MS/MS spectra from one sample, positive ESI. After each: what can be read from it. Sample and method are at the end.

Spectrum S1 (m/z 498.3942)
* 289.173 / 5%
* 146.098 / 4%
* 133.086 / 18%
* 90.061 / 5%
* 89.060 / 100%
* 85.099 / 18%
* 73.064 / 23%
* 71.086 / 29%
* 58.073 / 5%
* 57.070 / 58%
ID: [M+NH4]+ of C25H52O8; a weak lead is CCCCCCCCCCCOCCOCCOCCOCCOCCOCCOCCO or something close to it. (p = 0.56). Elutes at 2.5 min.
Structure candidates for C25H52O8 [M+NH4]+, most likely first: CCCCCCCCCCCOCCOCCOCCOCCOCCOCCOCCO (0.56) | other (0.44)
Peak formulas, by exact mass: 57.070: C4H9+ | 71.086: C5H11+ | 73.064: C4H9O+ | 89.060: C4H9O2+ | 133.086: C6H13O3+

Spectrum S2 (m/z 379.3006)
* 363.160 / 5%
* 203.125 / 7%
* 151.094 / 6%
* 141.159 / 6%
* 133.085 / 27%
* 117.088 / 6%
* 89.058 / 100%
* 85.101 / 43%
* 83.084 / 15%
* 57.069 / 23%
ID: [M+H]+ of C20H42O6; a weak lead is 2-[2-[2-[2-(2-decoxyethoxy)ethoxy]ethoxy]ethoxy]ethanol, CCCCCCCCCCOCCOCCOCCOCCOCCO or something close to it. Likely class: Organooxygen compounds. (p = 0.61). Elutes at 2.4 min.
Structure candidates for C20H42O6 [M+H]+, most likely first: 2-[2-[2-[2-(2-decoxyethoxy)ethoxy]ethoxy]ethoxy]ethanol, CCCCCCCCCCOCCOCCOCCOCCOCCO (0.61) | CCCCCCC(C)CCOCCOCCOCCOCCOCCO (0.03) | other (0.36)
Peak formulas, by exact mass: 57.069: C4H9+ | 85.101: C6H13+ | 89.058: C4H9O2+ | 133.085: C6H13O3+

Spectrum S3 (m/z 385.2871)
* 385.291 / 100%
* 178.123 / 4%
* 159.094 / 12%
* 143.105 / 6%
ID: Ion formula probably C20H42NaO5+. Another ion of the same compound would help confirm this. Elutes at 2.7 min.

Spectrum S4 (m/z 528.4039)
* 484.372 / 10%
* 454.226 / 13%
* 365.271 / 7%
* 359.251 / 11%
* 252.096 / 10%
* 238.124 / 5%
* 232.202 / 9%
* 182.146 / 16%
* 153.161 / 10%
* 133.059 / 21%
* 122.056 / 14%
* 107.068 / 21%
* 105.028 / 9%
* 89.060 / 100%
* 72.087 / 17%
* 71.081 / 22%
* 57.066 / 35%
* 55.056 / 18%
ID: Ion formula probably C26H58NO9+. This scan alone may not settle the call. Much of the strong signal is not assigned to this ion. Elutes at 2.4 min.

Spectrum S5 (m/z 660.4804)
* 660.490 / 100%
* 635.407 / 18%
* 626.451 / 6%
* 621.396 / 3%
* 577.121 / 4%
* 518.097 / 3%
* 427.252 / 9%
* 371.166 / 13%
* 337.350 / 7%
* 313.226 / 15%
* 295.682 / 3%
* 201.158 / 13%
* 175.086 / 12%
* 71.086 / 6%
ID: Ion formula probably C32H70NO12+. This scan alone may not settle the call. Elutes at 2.3 min.

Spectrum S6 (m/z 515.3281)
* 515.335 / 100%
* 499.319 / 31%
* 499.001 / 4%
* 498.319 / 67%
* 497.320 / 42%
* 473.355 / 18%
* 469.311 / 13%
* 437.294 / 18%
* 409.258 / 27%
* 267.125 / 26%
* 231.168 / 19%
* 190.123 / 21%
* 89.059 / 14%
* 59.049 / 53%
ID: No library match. Formula: undetermined. Losses from the precursor: H2O to 497.320. Fragments with one fitting formula: 89.059 C4H9O2+, 59.049 C3H7O+. Often a marker: 89.059 (polyethylene glycol unit); isomers are possible. Elutes at 2.6 min.

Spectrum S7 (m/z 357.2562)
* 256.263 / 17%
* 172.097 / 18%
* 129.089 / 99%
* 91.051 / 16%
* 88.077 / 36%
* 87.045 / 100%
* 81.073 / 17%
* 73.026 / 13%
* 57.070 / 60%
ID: Ion formula probably C18H38NaO5+. Another ion of the same compound would help confirm this. Elutes at 2.4 min.

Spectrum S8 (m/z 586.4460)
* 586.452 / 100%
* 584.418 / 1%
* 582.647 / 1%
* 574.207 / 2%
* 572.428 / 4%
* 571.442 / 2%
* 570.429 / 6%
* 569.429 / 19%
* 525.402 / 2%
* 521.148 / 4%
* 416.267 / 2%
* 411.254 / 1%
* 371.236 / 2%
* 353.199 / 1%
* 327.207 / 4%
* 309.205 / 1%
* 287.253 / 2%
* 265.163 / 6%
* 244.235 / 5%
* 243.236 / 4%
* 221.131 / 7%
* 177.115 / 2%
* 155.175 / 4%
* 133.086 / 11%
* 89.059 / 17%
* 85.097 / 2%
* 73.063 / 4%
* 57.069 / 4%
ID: Ion C29H64NO10+, likely [M+NH4]+ of C29H60O10; structure open. This scan alone may not settle the call. (p = 0.74). Elutes at 2.5 min.
Structure candidates for C29H60O10 [M+NH4]+, most likely first: CCCCCCCCCCCOCCOCCOCCOCCOCCOCCOCCOCCOCCO (0.36) | CCCCCCCCCCCCCOCOCOCCOCCOCCOCCOCCOCCOCCO (0.05) | CCCCCCOCCOCCOCCOCCOCCOCCOCCOCCOCCOCCCCC (0.04) | other (0.55)
Peak formulas, by exact mass: 57.069: C4H9+ | 73.063: C4H9O+ | 89.059: C4H9O2+ | 133.086: C6H13O3+ | 221.131: C17H17+ | 265.163: C12H25O6+ | 309.205: C18H29O4+ | 525.402: C27H57O9+ (loss of C2H7NO) | 569.429: C29H61O10+ (loss of NH3) | 586.452: precursor

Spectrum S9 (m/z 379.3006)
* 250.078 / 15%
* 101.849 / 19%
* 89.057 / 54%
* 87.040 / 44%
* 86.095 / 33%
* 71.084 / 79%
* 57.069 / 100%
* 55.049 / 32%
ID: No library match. Formula: undetermined. Fragments with one fitting formula: 86.095 C5H12N+, 57.069 C4H9+. Often a marker: 86.095 (leucine or isoleucine immonium); isomers are possible. Elutes at 2.4 min.

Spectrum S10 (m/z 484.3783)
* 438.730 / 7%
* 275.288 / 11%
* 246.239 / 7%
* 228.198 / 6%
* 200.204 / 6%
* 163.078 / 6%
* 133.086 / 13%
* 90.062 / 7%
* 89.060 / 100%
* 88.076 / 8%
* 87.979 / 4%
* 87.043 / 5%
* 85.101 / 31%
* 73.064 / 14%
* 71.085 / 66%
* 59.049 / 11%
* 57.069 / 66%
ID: [M+NH4]+ of C24H50O8; a weak lead is CCCCCCCCCCOCCOCCOCCOCCOCCOCCOCCO or something close to it. Likely class: Organooxygen compounds. (p = 0.66). Elutes at 2.4 min.
Structure candidates for C24H50O8 [M+NH4]+, most likely first: CCCCCCCCCCOCCOCCOCCOCCOCCOCCOCCO (0.66) | other (0.34)
Peak formulas, by exact mass: 57.069: C4H9+ | 59.049: C3H7O+ | 71.085: C5H11+ | 73.064: C4H9O+ | 85.101: C6H13+ | 87.043: C4H7O2+ | 89.060: C4H9O2+ | 133.086: C6H13O3+

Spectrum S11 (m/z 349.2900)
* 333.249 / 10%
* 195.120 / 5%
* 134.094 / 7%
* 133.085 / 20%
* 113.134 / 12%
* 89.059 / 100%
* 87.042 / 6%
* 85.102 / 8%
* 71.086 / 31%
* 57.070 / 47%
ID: [M+H]+ of C19H40O5; probably 2-[2-[2-(2-undecoxyethoxy)ethoxy]ethoxy]ethanol, CCCCCCCCCCCOCCOCCOCCOCCO or a near isomer. Likely class: Organooxygen compounds. (p = 0.70). Elutes at 2.5 min.
Structure candidates for C19H40O5 [M+H]+, most likely first: 2-[2-[2-(2-undecoxyethoxy)ethoxy]ethoxy]ethanol, CCCCCCCCCCCOCCOCCOCCOCCO (0.70) | other (0.30)
Peak formulas, by exact mass: 57.070: C4H9+ | 71.086: C5H11+ | 85.102: C6H13+

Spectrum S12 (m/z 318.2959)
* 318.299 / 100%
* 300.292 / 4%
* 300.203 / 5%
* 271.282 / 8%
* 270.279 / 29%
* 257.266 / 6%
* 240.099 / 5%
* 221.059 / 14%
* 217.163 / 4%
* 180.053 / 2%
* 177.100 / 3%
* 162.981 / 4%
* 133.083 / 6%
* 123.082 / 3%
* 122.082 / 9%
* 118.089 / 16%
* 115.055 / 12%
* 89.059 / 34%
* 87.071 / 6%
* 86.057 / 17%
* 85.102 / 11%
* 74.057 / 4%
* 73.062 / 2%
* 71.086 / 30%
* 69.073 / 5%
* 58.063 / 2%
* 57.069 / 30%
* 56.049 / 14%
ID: Ion formula probably C18H40NO3+. This scan alone may not settle the call. (p = 0.77). Elutes at 2.3 min.
Peak formulas, by exact mass: 56.049: C3H6N+ | 57.069: C4H9+ | 71.086: C5H11+ | 85.102: C6H13+ | 270.279: C17H36NO+ (loss of CH4O2) | 318.299: precursor

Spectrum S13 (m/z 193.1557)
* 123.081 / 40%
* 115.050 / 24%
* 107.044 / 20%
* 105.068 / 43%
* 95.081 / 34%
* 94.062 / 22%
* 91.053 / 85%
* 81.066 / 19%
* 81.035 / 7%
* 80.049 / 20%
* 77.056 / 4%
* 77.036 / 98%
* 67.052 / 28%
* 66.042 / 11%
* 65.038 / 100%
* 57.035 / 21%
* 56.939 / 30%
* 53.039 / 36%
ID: Ion formula probably C11H22NaO+. Elutes at 2.2 min.

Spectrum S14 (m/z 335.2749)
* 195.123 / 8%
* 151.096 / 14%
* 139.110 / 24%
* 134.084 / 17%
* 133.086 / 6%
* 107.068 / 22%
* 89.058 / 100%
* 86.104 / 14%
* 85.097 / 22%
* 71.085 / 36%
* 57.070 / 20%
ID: [M+H]+ of C18H38O5; a weak lead is 2-[2-[2-(2-decoxyethoxy)ethoxy]ethoxy]ethanol, CCCCCCCCCCOCCOCCOCCOCCO or something close to it. (p = 0.67). Elutes at 2.4 min.
Structure candidates for C18H38O5 [M+H]+, most likely first: 2-[2-[2-(2-decoxyethoxy)ethoxy]ethoxy]ethanol, CCCCCCCCCCOCCOCCOCCOCCO (0.67) | other (0.33)
Peak formulas, by exact mass: 57.070: C4H9+ | 71.085: C5H11+ | 139.110: C9H15O+ | 151.096: C6H15O4+ | 195.123: C8H19O5+

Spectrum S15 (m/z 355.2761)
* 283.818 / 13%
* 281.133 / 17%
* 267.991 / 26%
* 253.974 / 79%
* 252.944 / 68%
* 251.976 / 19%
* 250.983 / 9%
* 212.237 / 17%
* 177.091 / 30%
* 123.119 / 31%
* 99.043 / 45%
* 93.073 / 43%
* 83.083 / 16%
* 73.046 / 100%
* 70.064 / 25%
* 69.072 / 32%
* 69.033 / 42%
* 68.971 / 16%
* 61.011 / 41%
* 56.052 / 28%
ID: Reads as siloxane background ion. This scan alone may not settle the call. (p = 0.93). Elutes at 2.8 min.

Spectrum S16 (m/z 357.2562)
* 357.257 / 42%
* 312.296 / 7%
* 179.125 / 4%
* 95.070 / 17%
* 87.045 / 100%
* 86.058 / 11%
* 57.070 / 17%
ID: Ion C18H38NaO5+, likely [M+Na]+ of C18H38O5; structure open. Another ion of the same compound would help confirm this. (p = 0.90). Elutes at 2.4 min.
Peak formulas, by exact mass: 57.070: C4H9+ | 87.045: C4H7O2+ | 357.257: precursor

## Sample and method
Organism: Antarctic bacteria
Mass spectrometer: Agilent QTOF
Study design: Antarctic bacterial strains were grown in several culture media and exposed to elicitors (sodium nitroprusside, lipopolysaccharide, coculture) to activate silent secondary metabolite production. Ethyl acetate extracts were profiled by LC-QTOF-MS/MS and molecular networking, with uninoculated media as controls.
Medium: SCA
Treatment: sodium nitroprusside (SNP)
Study: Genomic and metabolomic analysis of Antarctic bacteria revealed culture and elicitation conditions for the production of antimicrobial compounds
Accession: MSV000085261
